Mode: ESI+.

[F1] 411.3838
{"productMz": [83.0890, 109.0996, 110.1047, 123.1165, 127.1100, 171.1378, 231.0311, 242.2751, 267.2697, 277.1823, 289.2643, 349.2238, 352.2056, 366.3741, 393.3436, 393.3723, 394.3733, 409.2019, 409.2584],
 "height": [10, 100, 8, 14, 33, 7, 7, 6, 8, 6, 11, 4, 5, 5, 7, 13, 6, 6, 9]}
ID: Ion formula C26H51O3+; adduct and structure open. A better scan would help confirm this. Much of the strong signal is not assigned to this ion. Eluted at 8.4 min.

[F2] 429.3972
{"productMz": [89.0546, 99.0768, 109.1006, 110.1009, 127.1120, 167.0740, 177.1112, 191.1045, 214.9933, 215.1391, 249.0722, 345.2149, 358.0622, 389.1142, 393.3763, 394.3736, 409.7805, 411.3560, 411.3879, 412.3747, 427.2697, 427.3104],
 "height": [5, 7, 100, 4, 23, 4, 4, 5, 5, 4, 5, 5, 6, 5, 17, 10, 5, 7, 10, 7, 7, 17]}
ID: Tentative formulas, best first: C27H49N4+, score 0.16. Neutral losses: 2 H2O to 393.3763. By mass alone: 127.1120 C8H15O+, 109.1006 C8H13+. Eluted at 8.4 min.

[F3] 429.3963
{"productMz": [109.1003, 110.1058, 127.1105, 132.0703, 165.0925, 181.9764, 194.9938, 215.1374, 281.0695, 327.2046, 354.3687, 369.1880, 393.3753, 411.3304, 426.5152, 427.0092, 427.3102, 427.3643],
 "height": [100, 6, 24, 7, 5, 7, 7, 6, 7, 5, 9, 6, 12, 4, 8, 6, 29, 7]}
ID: Tentative composition C26H53O4+. A better scan would help confirm this. Estimated probability 0.84. Eluted at 8.4 min.
Peaks: 109.1003 = C8H13+ | 127.1105 = C8H15O+

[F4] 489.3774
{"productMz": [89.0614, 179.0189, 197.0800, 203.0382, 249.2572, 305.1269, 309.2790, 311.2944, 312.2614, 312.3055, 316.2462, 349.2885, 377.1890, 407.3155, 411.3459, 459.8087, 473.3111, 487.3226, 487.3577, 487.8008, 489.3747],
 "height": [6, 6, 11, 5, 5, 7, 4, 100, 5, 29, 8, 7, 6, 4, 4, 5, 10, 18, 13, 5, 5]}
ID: Tentative composition C27H53O7+. A better scan would help confirm this. Estimated probability 0.90. Eluted at 8.5 min.
Peaks: 179.0189 = C5H7O7+ | 197.0800 = C10H13O4+ | 249.2572 = C18H33+ | 309.2790 = C20H37O2+ | 311.2944 = C20H39O2+ | 407.3155 = C25H43O4+ (C2H10O3 lost) | 411.3459 = C25H47O4+ (C2H6O3 lost) | 489.3747 = precursor

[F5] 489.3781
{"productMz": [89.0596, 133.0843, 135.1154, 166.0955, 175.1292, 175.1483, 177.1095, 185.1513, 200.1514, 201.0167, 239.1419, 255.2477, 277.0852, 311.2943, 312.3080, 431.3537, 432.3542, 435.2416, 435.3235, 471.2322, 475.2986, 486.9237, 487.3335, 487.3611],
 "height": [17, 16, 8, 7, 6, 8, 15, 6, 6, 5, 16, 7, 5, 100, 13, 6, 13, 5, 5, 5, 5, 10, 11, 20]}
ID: Tentative composition C27H53O7+. Estimated probability 0.61. Eluted at 8.5 min.
Chance of each structure for C27H52O7 [M+H]+: CCCCCCCCCCCCCCCCCC(=O)OCCOCCOCCOCCC(=O)O 0.05 | CCCCCCCCCCCCCCCC(=O)OC1COCCOCCOCCOCCOC1 (in silico) 0.04 | CCCCCCCCCCCCCCCCCC(=O)OCCOCCOCCOCC(=O)OC 0.03 | none of these 0.88
Peaks: 175.1483 = C13H19+ | 239.1419 = C17H19O+ | 311.2943 = C20H39O2+

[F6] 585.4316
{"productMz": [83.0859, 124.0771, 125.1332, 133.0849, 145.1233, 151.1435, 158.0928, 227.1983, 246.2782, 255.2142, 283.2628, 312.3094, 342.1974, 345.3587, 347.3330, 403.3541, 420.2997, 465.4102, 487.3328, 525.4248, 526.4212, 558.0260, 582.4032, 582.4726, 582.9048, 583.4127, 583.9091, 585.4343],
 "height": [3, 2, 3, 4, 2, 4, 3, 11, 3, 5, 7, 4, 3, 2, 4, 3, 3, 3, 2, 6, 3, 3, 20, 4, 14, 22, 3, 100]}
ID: Tentative composition C31H62NaO8+. A better scan would help confirm this. Eluted at 8.5 min.

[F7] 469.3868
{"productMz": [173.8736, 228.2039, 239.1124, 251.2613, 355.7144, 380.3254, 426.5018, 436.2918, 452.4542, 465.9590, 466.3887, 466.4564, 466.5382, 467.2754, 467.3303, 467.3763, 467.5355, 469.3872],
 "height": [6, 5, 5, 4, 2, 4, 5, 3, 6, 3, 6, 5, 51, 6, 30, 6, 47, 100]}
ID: Tentative composition C26H54NaO5+. This ion alone may not settle the call. Much of the strong signal is not assigned to this ion. Eluted at 8.6 min.

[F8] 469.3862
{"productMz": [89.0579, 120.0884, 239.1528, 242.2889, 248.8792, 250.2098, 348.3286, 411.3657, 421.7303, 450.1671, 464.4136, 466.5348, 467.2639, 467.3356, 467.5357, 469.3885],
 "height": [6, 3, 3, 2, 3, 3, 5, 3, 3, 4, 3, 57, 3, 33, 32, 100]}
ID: Tentative composition C26H54NaO5+. This ion alone may not settle the call. Much of the strong signal is not assigned to this ion. Eluted at 8.6 min.

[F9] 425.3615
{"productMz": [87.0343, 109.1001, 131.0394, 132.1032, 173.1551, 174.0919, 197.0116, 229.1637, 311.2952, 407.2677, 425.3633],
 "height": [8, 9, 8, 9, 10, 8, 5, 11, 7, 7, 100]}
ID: Tentative composition C26H49O4+. A better scan would help confirm this. Eluted at 8.6 min.

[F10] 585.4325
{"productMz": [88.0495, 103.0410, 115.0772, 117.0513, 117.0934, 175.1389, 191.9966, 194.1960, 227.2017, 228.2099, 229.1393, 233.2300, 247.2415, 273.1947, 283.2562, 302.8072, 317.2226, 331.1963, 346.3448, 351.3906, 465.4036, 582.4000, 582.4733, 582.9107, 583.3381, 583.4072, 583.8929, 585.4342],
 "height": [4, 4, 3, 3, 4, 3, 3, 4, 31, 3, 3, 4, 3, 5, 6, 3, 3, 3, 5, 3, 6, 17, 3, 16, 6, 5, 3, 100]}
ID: Tentative composition C31H62NaO8+. A better scan would help confirm this. Eluted at 8.6 min.

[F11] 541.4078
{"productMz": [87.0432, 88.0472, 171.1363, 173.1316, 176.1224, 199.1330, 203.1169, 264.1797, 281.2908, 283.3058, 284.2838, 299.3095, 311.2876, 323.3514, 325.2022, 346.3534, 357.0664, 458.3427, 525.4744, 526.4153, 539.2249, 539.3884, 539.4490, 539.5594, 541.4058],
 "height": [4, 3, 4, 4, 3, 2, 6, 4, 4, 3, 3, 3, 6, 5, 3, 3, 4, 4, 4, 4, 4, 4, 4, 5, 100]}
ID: Tentative composition C29H58NaO7+. This ion alone may not settle the call. Eluted at 8.6 min.

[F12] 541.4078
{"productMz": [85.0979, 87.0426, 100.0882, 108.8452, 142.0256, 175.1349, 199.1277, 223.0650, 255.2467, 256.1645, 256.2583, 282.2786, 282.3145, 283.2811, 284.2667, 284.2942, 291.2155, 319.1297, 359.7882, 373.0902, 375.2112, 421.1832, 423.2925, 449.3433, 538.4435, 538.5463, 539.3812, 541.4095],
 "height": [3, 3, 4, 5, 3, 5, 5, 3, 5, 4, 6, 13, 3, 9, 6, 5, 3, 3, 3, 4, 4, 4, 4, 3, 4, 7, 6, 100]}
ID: Tentative composition C29H58NaO7+. This ion alone may not settle the call. Eluted at 8.6 min.

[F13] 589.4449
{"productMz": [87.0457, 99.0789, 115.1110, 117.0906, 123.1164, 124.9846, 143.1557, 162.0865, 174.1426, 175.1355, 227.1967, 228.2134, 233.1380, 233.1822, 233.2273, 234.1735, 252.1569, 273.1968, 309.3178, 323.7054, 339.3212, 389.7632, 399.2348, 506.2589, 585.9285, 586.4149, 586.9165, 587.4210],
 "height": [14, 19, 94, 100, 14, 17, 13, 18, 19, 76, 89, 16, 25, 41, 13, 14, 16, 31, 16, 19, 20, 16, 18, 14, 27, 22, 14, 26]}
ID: Tentative composition C36H61O6+. A better scan would help confirm this. Eluted at 8.6 min.

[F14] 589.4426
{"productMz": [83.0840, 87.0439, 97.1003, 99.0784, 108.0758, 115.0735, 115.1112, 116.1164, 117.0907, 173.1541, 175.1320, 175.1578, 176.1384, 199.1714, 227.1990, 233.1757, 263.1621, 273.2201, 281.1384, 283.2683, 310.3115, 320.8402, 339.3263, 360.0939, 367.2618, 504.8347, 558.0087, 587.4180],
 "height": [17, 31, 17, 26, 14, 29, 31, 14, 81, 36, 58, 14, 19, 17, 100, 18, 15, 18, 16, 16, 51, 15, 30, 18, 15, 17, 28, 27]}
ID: Tentative composition C36H61O6+. A better scan would help confirm this. Estimated probability 0.80. Eluted at 8.7 min.
Peaks: 87.0439 = C4H7O2+ | 97.1003 = C7H13+ | 115.1112 = C7H15O+ | 117.0907 = C6H13O2+ | 173.1541 = C10H21O2+ | 175.1320 = C9H19O3+ | 227.1990 = C14H27O2+ | 233.1757 = C12H25O4+ | 263.1621 = C16H23O3+ | 273.2201 = C19H29O+ | 281.1384 = C15H21O5+ | 339.3263 = C22H43O2+

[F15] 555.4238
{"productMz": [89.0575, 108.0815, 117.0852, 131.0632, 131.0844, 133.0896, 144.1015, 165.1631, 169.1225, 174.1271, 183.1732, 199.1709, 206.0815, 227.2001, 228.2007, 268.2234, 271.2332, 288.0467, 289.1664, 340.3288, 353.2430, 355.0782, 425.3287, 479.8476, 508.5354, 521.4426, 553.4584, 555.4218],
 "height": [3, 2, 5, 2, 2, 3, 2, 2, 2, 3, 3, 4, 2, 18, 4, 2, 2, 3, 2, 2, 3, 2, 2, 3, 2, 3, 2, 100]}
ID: Ion formula C30H60NaO7+; adduct and structure open. A better scan would help confirm this. Eluted at 8.7 min.

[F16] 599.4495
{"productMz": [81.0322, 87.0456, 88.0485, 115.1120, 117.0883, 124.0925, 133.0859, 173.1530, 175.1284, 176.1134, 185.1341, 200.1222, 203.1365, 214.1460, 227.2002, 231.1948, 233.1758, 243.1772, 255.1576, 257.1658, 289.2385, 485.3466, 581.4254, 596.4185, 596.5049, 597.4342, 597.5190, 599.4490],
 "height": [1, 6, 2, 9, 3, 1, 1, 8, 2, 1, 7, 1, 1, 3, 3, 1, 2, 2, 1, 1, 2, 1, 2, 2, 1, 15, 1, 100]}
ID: Tentative composition C32H64NaO8+. This ion alone may not settle the call. Eluted at 8.7 min.

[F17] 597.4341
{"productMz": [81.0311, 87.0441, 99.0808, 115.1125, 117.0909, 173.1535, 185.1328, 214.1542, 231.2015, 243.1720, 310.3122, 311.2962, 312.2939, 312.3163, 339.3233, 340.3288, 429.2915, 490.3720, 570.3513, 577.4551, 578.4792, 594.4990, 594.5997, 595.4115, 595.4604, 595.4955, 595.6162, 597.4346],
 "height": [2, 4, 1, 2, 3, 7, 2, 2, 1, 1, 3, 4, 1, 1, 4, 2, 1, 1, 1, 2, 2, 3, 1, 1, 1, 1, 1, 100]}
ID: Tentative composition C32H62NaO8+. This ion alone may not settle the call. Eluted at 8.7 min.

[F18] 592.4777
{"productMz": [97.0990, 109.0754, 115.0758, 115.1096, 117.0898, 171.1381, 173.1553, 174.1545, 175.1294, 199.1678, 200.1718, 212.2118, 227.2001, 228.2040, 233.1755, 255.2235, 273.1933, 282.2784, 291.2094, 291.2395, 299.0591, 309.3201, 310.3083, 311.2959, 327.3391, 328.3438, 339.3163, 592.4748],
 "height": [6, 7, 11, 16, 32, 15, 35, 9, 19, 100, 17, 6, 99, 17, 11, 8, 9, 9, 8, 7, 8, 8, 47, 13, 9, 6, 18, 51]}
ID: Tentative composition C32H66NO8+. A better scan would help confirm this. Estimated probability 0.73. Eluted at 8.7 min.
Peaks: 115.0758 = C6H11O2+ | 117.0898 = C6H13O2+ | 171.1381 = C10H19O2+ | 199.1678 = C12H23O2+ | 227.2001 = C14H27O2+ | 233.1755 = C12H25O4+ | 282.2784 = C18H36NO+ | 291.2094 = C22H27+ | 310.3083 = C20H40NO+ | 592.4748 = precursor

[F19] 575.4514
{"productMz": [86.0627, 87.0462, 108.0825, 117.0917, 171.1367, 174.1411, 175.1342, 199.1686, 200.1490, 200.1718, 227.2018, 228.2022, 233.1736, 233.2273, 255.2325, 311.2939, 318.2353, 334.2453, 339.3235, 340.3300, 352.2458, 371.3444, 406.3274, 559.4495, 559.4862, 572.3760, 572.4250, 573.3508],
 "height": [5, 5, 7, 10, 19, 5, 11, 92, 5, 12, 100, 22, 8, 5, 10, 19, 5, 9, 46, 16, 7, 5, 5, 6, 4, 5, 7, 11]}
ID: Tentative composition C32H63O8+. Estimated probability 0.57. Eluted at 8.7 min.
Chance of each structure for C32H62O8 [M+H]+: CCCCCCCCCCCC(=O)OCCOCCOCCOCCOCCOC(=O)CCCCCCCCC 0.46 | none of these 0.54
Peaks: 117.0917 = C6H13O2+ | 171.1367 = C10H19O2+ | 199.1686 = C12H23O2+ | 233.1736 = C12H25O4+ | 233.2273 = C17H29+ | 255.2325 = C16H31O2+ | 311.2939 = C20H39O2+ | 339.3235 = C22H43O2+

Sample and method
Species: Homo sapiens
MS platform: maXis impact HD
Run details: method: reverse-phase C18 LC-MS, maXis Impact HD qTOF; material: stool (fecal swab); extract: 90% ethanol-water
Title: American Gut Phase 1 - Metabolomics
